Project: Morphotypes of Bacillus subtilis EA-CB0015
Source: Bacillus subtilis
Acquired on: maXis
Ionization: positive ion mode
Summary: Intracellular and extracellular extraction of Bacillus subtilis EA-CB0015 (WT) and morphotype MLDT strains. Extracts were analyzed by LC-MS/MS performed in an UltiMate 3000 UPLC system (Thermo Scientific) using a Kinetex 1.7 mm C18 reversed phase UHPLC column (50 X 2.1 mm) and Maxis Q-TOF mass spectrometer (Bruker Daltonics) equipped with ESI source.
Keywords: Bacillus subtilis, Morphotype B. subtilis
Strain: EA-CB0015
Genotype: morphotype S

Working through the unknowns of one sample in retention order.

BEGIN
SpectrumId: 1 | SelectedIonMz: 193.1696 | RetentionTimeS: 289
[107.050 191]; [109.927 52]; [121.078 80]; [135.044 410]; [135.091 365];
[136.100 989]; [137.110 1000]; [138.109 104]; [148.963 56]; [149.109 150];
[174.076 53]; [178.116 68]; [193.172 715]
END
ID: Tentative composition C12H21N2+. The call may need more than this one scan.

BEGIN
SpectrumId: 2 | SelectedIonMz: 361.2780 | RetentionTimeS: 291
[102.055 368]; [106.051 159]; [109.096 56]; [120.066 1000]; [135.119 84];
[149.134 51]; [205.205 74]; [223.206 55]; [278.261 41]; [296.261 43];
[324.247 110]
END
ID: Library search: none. No confident formula. Fragments with one fitting formula: 149.134 C11H17+, 135.119 C10H15+, 120.066 C4H10NO3+, 102.055 C4H8NO2+.

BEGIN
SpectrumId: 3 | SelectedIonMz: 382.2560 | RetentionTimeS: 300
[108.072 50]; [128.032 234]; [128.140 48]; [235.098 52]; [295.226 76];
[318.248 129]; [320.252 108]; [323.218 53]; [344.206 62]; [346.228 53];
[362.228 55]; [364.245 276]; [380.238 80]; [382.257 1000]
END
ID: Tentative composition C19H37NNaO5+.
